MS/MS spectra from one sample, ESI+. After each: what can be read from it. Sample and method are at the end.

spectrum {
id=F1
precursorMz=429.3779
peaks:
429.377(999) [C29H49O2+ (precursor)]
411.367(250) [C29H47O+ (H2O lost)]
175.113(133) [C12H15O+]
393.358(106)
159.119(99) [C12H15+]
135.119(77)
157.103(71) [C12H13+]
149.134(62) [C11H17+]
95.088(59)
412.369(59)
147.118(57) [C11H15+]
163.114(55) [C11H15O+]
145.103(54) [C11H13+]
133.102(53) [C10H13+]
81.072(52) [C6H9+]
107.086(51) [C8H11+]
271.209(51) [C19H27O+]
123.119(50) [C9H15+]
161.100(48)
109.103(47) [C8H13+]
161.135(43)
137.133(42) [C10H17+]
}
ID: Tentatively CCC(CCC(C)C1CCC2C3C(=O)C=C4CC(O)CCC4(C)C3CCC12C)C(C)C or a related isomer (C29H48O2, [M+H]+). Class: Steroids and steroid derivatives. Retention 9.4 min.
Ranked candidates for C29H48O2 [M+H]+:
0.35 CCC(CCC(C)C1CCC2C3C(=O)C=C4CC(O)CCC4(C)C3CCC12C)C(C)C
0.07 CCC(CCC(C)C1CCC2C3C(C=O)=C4CC(O)CCC4(C)C3CCC12C)C(C)C
0.05 Stigmastane-3,6-dione, CCC(CCC(C)C1CCC2C3CC(=O)C4CC(=O)CCC4(C)C3CCC12C)C(C)C
0.53 none of these

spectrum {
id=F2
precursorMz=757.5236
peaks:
757.525(999) [C42H75N2NaO6P+ (precursor)]
447.295(17)
117.092(15) [C6H13O2+]
186.128(14) [C13H16N+]
505.336(13)
337.110(13)
563.378(10)
389.257(10)
679.446(10)
622.433(10)
737.518(9)
755.462(9)
331.220(9)
621.426(8)
115.077(8) [C6H11O2+]
371.244(7)
}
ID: Ion formula probably C42H75N2NaO6P+. This ion alone may not settle the call. Retention 9.4 min.

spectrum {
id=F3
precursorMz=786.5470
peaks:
786.548(999) [C44H78NNaO7P+ (precursor)]
175.135(19)
447.299(18)
389.258(17)
505.338(16)
337.113(15)
621.426(14)
563.385(14)
186.130(10) [C13H16N+]
157.104(10)
233.176(9) [C12H25O4+]
157.124(9) [C9H17O2+]
}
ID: Tentatively the lipid PC O-36:6 (C44H78NO7P, [M+Na]+). This ion alone may not settle the call. Retention 9.6 min.

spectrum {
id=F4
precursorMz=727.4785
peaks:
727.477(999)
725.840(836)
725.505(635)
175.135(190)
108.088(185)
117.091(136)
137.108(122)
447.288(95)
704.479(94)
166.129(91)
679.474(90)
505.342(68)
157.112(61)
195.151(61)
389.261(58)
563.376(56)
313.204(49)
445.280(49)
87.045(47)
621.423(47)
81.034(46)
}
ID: Neutral losses: CH4S to 679.474. Fragments with one fitting formula: 137.108 C8H13N2+, 87.045 C4H7O2+. Retention 9.6 min.

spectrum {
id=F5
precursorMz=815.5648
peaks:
815.566(999) [C46H81NaO8P+ (precursor)]
337.112(30)
447.296(20)
157.105(19)
679.470(17)
563.379(16) [C31H57NaO5P+]
389.252(14)
621.421(14)
505.329(13)
371.250(12)
564.396(11)
737.506(11) [C40H75NaO8P+ (C6H6 lost)]
}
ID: Ion formula probably C46H81NaO8P+. This ion alone may not settle the call. Retention 9.8 min.

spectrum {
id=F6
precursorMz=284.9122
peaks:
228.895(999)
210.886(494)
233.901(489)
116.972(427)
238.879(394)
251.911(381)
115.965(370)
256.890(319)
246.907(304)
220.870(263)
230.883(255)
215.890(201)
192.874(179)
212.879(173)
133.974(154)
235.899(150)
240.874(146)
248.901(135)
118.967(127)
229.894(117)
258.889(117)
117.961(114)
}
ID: Reads as inorganic or metal-containing ion. Retention 10.6 min.

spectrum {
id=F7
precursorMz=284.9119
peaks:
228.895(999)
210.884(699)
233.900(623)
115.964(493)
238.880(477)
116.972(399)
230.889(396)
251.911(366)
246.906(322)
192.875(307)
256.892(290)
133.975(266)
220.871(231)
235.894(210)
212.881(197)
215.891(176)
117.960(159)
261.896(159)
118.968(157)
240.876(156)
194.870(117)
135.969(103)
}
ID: Reads as inorganic or metal-containing ion. Retention 11.1 min.

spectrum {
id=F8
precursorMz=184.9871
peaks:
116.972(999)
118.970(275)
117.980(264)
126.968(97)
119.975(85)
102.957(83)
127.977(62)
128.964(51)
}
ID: Reads as inorganic or metal-containing ion. Retention 11.1 min.

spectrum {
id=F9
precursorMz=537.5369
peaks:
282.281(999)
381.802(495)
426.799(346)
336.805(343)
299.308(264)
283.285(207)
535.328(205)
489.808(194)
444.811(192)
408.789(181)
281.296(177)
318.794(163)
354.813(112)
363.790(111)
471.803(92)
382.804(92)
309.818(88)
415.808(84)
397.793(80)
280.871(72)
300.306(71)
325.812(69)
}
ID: Tentatively N-[2-(hexadecanoylamino)ethyl]hexadecanamide, CCCCCCCCCCCCCCCC(=O)NCCNC(=O)CCCCCCCCCCCCCCC or a related isomer (C34H68N2O2, [M+H]+). Much of the strong signal is not assigned to this ion. Retention 11.3 min.

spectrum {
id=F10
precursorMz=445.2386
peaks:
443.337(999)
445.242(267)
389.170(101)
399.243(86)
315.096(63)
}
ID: Ion formula probably C20H39NaO7P+. This ion alone may not settle the call. Much of the strong signal is not assigned to this ion. Retention 11.5 min.

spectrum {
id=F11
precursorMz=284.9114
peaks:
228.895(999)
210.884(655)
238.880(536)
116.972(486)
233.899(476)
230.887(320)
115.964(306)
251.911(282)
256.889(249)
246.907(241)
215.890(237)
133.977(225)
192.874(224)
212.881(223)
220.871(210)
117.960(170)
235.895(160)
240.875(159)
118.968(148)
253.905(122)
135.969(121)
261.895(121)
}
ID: Reads as inorganic or metal-containing ion. Retention 11.6 min.

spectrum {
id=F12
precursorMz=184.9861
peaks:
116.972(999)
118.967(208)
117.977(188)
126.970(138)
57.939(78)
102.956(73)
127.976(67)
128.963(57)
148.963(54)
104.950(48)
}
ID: Reads as inorganic or metal-containing ion. Retention 11.9 min.

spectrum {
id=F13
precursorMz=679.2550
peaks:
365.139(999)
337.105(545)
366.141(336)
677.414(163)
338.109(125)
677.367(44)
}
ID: Candidate ion formulas, none certain: C40H39O10+ 0.08. Retention 11.9 min.

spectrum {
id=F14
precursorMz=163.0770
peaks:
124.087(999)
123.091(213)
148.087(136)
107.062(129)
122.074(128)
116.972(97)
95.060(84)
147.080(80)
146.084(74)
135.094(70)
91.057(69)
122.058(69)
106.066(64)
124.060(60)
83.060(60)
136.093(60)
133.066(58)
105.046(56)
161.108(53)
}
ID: Ion formula probably C10H11O2+. Much of the strong signal is not assigned to this ion. Retention 12.1 min.

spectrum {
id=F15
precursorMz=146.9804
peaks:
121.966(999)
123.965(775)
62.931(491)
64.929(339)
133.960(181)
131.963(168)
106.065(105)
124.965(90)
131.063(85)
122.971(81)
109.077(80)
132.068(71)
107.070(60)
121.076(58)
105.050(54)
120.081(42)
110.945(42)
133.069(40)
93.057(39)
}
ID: Reads as inorganic or metal-containing ion. Retention 12.2 min.

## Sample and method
Species: Homo sapiens
Acquired on: maXis
Preparation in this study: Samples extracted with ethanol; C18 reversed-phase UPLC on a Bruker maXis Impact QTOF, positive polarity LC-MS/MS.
Method: C18 RP-UPLC maXis Impact positive mode
Clinical group: healthy late preterm infant
Material: skin swab
